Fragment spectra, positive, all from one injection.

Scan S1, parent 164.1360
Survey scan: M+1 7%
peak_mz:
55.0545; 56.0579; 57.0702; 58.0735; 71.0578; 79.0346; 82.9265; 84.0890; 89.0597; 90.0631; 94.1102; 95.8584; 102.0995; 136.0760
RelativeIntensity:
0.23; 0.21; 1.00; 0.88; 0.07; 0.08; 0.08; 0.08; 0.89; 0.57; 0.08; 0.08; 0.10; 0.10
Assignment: Not annotated. Elutes at 42.8 min.

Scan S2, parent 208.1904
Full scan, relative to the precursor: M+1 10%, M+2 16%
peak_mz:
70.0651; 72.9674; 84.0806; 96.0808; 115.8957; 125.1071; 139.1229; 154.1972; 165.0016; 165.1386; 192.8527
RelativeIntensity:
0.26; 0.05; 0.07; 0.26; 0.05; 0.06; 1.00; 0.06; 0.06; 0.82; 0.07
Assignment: Unassigned. Elutes at 42.8 min.

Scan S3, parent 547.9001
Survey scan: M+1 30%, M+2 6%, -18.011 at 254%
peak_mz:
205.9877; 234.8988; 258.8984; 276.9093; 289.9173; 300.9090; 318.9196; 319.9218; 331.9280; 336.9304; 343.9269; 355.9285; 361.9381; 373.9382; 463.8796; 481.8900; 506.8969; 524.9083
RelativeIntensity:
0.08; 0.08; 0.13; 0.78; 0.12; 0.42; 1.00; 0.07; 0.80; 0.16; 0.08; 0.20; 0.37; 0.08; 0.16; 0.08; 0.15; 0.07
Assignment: Likely inorganic or metal-containing ion. Estimated probability 0.80. Elutes at 42.8 min.

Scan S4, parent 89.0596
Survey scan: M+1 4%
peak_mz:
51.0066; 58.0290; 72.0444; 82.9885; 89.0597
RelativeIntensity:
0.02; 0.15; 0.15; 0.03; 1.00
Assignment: Ion formula probably C4H9O2+. Elutes at 42.8 min.

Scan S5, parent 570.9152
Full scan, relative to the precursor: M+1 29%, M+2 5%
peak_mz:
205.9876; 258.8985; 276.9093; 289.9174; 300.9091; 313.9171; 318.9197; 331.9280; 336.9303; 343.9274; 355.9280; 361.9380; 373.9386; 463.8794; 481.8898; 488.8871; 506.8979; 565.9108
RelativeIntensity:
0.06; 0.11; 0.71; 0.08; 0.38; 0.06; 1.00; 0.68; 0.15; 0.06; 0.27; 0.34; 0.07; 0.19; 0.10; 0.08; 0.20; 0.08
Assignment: Likely inorganic or metal-containing ion. Estimated probability 0.80. Elutes at 42.9 min.

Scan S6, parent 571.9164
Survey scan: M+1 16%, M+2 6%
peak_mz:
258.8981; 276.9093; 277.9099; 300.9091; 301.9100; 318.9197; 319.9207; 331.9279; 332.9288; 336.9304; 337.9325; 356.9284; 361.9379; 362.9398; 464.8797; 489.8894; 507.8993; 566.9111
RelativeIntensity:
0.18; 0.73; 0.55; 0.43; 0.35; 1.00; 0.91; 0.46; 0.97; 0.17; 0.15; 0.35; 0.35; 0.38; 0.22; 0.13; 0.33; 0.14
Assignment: Likely inorganic or metal-containing ion. Estimated probability 0.80. Elutes at 42.9 min.

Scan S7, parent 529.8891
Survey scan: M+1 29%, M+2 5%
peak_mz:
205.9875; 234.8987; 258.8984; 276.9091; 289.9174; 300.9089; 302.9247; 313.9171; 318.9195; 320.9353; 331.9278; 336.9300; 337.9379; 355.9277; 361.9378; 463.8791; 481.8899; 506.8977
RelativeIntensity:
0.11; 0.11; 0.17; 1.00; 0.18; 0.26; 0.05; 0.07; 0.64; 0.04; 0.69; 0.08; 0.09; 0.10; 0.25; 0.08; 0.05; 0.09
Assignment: Likely inorganic or metal-containing ion. Estimated probability 0.80. Elutes at 42.9 min.

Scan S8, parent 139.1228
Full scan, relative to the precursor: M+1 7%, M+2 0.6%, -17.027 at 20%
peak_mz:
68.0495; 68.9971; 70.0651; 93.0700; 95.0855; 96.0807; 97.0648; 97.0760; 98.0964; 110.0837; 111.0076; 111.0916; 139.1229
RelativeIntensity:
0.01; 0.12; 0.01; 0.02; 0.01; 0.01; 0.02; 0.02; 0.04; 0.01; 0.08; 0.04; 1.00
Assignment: Ion formula probably C8H15N2+. Elutes at 42.9 min.

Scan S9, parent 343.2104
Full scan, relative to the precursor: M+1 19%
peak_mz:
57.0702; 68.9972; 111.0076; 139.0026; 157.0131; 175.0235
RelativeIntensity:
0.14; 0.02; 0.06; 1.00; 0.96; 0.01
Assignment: [M+H]+ of C18H30O6; a weak lead is tributyl (Z)-prop-1-ene-1,2,3-tricarboxylate, CCCCOC(=O)C=C(CC(=O)OCCCC)C(=O)OCCCC or something close to it. Class: Carboxylic acids and derivatives. Estimated probability 0.53. Elutes at 42.9 min.

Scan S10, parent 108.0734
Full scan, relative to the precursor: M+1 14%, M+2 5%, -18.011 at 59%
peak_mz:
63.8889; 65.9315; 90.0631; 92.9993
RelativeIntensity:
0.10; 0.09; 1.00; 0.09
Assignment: Ion formula probably C4H11O3+. What was isolated is the M+1 isotope of that ion. Elutes at 42.9 min.

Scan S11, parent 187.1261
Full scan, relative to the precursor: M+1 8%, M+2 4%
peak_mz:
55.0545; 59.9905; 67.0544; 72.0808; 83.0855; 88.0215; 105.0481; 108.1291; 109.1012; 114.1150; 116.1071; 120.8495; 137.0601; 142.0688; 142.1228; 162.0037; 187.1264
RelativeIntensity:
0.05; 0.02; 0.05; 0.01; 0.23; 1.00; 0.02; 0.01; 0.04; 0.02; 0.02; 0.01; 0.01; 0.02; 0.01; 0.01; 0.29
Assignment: [M+H]+ of C9H18N2S, probably 3-cyclohexyl-1,1-dimethylthiourea, CN(C)C(=S)NC1CCCCC1. Estimated probability 0.74. Elutes at 43.0 min.
Structure candidates for C9H18N2S [M+H]+, most likely first: 3-cyclohexyl-1,1-dimethylthiourea, CN(C)C(=S)NC1CCCCC1 74%; other 26%

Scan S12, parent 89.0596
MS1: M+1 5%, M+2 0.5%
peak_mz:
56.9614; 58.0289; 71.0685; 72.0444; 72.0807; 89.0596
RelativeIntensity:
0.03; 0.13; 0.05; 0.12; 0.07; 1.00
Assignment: The ion is C4H9O2+. Another ion of the same compound would help confirm this. Elutes at 43.0 min.

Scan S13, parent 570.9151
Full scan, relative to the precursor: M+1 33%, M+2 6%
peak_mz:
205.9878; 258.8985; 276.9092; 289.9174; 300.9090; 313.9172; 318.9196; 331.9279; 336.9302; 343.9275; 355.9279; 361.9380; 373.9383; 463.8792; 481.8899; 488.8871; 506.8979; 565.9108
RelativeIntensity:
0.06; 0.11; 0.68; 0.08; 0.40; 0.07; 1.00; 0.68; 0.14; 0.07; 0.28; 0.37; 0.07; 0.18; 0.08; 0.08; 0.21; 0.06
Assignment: Likely inorganic or metal-containing ion. Estimated probability 0.80. Elutes at 43.0 min.

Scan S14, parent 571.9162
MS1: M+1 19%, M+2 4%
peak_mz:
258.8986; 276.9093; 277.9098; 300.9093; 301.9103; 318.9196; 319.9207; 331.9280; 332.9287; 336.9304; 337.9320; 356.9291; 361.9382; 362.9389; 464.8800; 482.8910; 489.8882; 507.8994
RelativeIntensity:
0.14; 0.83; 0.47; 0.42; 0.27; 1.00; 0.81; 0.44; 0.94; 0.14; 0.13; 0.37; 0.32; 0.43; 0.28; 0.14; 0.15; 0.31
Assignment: Likely inorganic or metal-containing ion. Estimated probability 0.80. Elutes at 43.0 min.

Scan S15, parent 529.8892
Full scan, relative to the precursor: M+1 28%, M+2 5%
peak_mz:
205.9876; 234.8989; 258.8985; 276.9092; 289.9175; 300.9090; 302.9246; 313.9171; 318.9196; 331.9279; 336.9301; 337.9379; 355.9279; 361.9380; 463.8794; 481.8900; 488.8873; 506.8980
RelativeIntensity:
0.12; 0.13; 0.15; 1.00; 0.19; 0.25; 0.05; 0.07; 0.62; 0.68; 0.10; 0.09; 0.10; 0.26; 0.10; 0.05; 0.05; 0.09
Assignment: Likely inorganic or metal-containing ion. Estimated probability 0.80. Elutes at 43.0 min.

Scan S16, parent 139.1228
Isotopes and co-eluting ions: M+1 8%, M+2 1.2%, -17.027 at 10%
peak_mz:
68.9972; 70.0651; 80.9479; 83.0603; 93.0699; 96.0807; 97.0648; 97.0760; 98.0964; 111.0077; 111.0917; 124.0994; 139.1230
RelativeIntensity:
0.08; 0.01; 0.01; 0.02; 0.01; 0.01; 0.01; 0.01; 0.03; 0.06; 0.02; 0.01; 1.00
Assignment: Ion formula probably C8H15N2+. Elutes at 43.0 min.

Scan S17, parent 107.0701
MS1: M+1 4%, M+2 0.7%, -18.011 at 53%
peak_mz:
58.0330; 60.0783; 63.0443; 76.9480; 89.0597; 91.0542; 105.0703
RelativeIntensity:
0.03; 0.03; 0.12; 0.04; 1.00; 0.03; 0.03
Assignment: [M+H]+ of C4H10O3, probably Diethylene glycol, OCCOCCO. Class: Organooxygen compounds. Estimated probability 0.70. Elutes at 43.1 min.
Structure candidates for C4H10O3 [M+H]+, most likely first: Diethylene glycol, OCCOCCO 70%; other 30%

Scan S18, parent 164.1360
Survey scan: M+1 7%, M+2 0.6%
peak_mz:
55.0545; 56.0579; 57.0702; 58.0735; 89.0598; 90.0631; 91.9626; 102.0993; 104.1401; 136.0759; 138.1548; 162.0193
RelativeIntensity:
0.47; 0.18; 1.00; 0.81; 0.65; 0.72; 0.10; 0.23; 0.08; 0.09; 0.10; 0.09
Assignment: Unknown. Elutes at 43.1 min.

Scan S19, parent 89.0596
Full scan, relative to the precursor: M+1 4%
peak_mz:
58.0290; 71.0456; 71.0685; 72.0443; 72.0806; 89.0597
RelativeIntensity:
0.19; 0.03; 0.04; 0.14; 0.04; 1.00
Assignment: The ion is C4H9O2+. Another ion of the same compound would help confirm this. Elutes at 43.1 min.

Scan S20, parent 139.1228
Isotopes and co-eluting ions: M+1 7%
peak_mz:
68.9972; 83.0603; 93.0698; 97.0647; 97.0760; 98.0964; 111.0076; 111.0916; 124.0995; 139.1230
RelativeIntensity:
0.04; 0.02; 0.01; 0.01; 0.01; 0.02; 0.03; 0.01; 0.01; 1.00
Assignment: Ion formula probably C8H15N2+. Estimated probability 0.66. Elutes at 43.1 min.

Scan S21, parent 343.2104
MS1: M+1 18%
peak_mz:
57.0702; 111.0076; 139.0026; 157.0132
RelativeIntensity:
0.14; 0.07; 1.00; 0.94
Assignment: [M+H]+ of C18H30O6; a weak lead is tributyl (Z)-prop-1-ene-1,2,3-tricarboxylate, CCCCOC(=O)C=C(CC(=O)OCCCC)C(=O)OCCCC or something close to it. Class: Carboxylic acids and derivatives. Estimated probability 0.53. Elutes at 43.2 min.

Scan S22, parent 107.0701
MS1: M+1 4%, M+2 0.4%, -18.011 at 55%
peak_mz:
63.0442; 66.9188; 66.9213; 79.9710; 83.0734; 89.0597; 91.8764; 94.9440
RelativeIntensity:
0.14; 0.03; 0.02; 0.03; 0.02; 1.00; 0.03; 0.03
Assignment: [M+H]+ of C4H10O3, probably Diethylene glycol, OCCOCCO. Class: Organooxygen compounds. Estimated probability 0.80. Elutes at 43.2 min.
Structure candidates for C4H10O3 [M+H]+, most likely first: Diethylene glycol, OCCOCCO 80%; other 20%

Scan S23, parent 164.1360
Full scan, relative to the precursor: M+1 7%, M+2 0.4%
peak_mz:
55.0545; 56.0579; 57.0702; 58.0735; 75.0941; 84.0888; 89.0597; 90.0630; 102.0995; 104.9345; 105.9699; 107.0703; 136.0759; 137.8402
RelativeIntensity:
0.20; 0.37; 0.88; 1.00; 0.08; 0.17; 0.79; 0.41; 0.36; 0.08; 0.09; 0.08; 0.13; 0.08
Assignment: No annotation. Elutes at 43.2 min.

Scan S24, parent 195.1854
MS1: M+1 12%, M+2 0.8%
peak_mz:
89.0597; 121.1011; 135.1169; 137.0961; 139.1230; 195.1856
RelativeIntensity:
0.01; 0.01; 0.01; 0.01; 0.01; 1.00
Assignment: The ion is C12H23N2+. This scan alone may not settle the call. Estimated probability 0.90. Elutes at 43.2 min.

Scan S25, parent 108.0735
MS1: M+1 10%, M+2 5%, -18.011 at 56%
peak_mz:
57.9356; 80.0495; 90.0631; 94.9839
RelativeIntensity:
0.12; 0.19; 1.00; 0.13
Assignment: Ion formula probably C4H11O3+. What was isolated is the M+1 isotope of that ion. Elutes at 43.2 min.

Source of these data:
Source: Mus musculus
Acquired on: Thermo Exactive Plus Orbitrap
Material: bone marrow-derived macrophages
Time: 9 h
Method: HILIC, positive mode
Genotype: wild type
Treatment: cystine starvation
Sample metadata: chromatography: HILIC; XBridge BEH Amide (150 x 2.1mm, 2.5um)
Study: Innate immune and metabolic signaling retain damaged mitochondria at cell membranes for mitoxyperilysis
